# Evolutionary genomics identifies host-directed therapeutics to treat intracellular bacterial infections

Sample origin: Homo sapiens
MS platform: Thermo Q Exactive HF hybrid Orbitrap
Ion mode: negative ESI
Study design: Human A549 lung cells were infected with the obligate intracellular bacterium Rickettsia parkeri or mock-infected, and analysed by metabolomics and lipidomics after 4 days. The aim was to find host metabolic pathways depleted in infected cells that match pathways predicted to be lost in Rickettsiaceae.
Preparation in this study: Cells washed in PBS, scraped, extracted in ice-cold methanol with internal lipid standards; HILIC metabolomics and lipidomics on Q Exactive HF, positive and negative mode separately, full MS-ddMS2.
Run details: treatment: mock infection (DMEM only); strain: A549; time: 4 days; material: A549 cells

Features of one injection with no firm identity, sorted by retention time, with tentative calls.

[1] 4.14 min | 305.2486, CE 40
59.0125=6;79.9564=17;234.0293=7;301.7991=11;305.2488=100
Tentative composition C20H33O2-. This scan alone may not settle the call.

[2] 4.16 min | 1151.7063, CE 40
85.0283=5;87.0076=27;98.0599=3;100.0392=3;101.0238=3 "C4H5O3-";108.0439=2;112.0398=2 "C5H6NO2-";113.0234=4 "C5H5O3-";126.0548=5;127.9663=3;127.9754=2;253.1547=2 "C13H21N2O3-";260.0002=2;290.0881=52 "C11H16NO8-";301.8098=5;679.0389=3;860.6072=3 "C46H86NO13-";1151.7063=100 "C57H103N2O21- precursor"
Likely formula C57H104N2O21 ([M-H]-, ion C57H103N2O21-). Likely class: Sphingolipids.
Structure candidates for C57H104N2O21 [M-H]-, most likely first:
  0.30 GM3 d18:1/16:0, CCCCCCCCCCCCCC=CC(O)C(COC1OC(CO)C(OC2OC(CO)C(O)C(OC3(C(=O)O)CC(O)C(NC(C)=O)C(C(O)C(O)CO)O3)C2O)C(O)C1O)NC(=O)CCCCCCCCCCCCCCC
  0.10 GM3 d20:1/14:0, CCCCCCCCCCCCCCCC=CC(O)C(COC1OC(CO)C(OC2OC(CO)C(O)C(OC3(C(=O)O)CC(O)C(NC(C)=O)C(C(O)C(O)CO)O3)C2O)C(O)C1O)NC(=O)CCCCCCCCCCCCC
  0.03 CCCCCCCCCCCCCCC=CC(O)C(COC1OC(CO)C(OC2OC(CO)C(O)C(OC3(C(=O)O)CC(O)C(NC(C)=O)C(C(O)C(O)CO)O3)C2O)C(O)C1O)NC(=O)CCCCCCCCCCCCCC
  0.03 CCCCCCCCCC=CC(O)C(COC1OC(CO)C(OC2OC(CO)C(O)C(OC3(C(=O)O)CC(O)C(NC(C)=O)C(C(O)C(O)CO)O3)C2O)C(O)C1O)NC(=O)CCCCCCCCCCCCCCCCCCC
  0.54 none of these

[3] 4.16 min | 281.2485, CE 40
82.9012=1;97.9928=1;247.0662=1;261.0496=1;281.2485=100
Tentative composition C18H33O2-. This scan alone may not settle the call.

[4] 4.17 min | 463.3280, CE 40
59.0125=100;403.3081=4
Tentative composition C24H47O8-. This scan alone may not settle the call.

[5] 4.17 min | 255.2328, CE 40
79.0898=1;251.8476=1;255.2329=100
Tentative composition C16H31O2-. This scan alone may not settle the call.

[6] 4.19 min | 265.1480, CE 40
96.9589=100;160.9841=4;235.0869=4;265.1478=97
The ion is C12H25O4S-. This scan alone may not settle the call.

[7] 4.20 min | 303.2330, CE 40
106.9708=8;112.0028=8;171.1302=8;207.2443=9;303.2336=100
Tentative composition C20H31O2-. This scan alone may not settle the call.

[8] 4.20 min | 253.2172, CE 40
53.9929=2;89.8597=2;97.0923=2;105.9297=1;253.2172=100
Tentative composition C16H29O2-. This scan alone may not settle the call.

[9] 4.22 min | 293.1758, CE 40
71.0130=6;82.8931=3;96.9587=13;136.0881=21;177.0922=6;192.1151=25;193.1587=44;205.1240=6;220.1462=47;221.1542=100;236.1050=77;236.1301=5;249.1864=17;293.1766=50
Ranked ion formulas (unconfirmed): C17H25O4- (score 0.69, explains 54%). Assuming C17H25O4-: main product ions: 249.1864 C16H25O2-, 221.1542 C14H21O2-, 205.1240 C13H17O2-, 193.1587 C13H21O-, 177.0922 C11H13O2-, 71.0130 C3H3O2-. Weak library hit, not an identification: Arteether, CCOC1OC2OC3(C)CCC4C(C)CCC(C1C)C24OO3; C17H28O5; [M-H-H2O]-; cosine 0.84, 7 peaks.

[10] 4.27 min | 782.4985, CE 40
61.0786=13;61.9873=14;78.9577=100;92.9899=13;152.9949=78 "C3H6O5P-";281.2491=77 "C18H33O2-";305.2486=20 "C20H33O2-";417.2426=30 "C28H33O3-";695.4641=74 "C39H68O8P- (C3H5NO2 lost)"
The ion is C42H73NO10P-. Likely class: Glycerophospholipids.

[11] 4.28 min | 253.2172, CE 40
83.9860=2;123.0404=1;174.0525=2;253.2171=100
Tentative composition C16H29O2-. This scan alone may not settle the call.

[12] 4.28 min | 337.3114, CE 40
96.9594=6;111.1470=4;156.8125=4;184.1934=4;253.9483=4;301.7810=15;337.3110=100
The ion is C22H41O2-. This scan alone may not settle the call.

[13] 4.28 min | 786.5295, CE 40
59.0124=24;78.9578=18;143.1290=11;225.1860=36 "C14H25O2-";251.2015=87 "C16H27O2-";253.2168=100 "C16H29O2-";301.7978=20;484.1832=11;555.2389=12;712.4963=54;727.3434=13;740.1699=12
Tentatively the lipid PC 32:3 (C40H74NO8P, [M+CH3COO]-).

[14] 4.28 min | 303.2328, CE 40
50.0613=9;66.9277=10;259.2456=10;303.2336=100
The ion is C20H31O2-. This scan alone may not settle the call.

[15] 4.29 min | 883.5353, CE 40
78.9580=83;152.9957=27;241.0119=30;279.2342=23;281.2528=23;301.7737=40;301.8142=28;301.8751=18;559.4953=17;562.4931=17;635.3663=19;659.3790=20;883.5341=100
Likely formula C47H81O13P ([M-H]-, ion C47H80O13P-).

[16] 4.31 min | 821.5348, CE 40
281.2476=100 "C18H33O2-";301.7958=29;303.2338=51;305.2488=95 "C20H33O2-";307.2628=65 "C20H35O2-";329.2480=43 "C22H33O2-";431.8912=24;536.6140=22;539.4489=20;821.5302=49 "C46H78O10P- precursor"
Tentative composition C46H78O10P-.

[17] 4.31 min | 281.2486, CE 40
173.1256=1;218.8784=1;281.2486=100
Tentative composition C18H33O2-. This scan alone may not settle the call.

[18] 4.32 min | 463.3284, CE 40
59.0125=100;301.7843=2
Tentative composition C24H47O8-. This scan alone may not settle the call.

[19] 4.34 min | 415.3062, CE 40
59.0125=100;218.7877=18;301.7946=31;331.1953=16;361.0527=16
Tentative composition C23H43O6-. This scan alone may not settle the call.

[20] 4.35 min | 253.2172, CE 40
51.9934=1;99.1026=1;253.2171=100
Tentative composition C16H29O2-. This scan alone may not settle the call.

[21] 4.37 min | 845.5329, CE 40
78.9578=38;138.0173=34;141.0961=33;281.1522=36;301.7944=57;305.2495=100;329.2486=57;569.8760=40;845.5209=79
Tentative composition C48H78O10P-. This scan alone may not settle the call.

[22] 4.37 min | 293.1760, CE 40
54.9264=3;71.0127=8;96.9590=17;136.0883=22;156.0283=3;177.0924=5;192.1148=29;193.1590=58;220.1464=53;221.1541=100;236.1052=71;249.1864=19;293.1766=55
Precursor loses CO2 to 249.1864. Ranked ion formulas (unconfirmed): C17H25O4- (score 0.88, explains 64%). Assuming C17H25O4-: main product ions: 249.1864 C16H25O2-, 221.1541 C14H21O2-, 193.1590 C13H21O-, 177.0924 C11H13O2-. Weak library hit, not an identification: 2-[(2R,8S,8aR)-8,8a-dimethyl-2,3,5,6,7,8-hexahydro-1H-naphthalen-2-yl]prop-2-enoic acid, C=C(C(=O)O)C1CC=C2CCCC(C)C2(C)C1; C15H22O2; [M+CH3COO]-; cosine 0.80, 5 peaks.

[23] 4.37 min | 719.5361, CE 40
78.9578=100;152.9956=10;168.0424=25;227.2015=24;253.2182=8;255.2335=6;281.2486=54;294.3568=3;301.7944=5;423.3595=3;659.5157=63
Tentative composition C38H76N2O8P-. This scan alone may not settle the call. The spectrum may be mixed.

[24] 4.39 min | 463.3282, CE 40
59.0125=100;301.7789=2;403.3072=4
Tentative composition C24H47O8-. This scan alone may not settle the call.

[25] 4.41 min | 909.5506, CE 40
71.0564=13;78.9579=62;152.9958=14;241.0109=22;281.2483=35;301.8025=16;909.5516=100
Tentative composition C49H82O13P-.
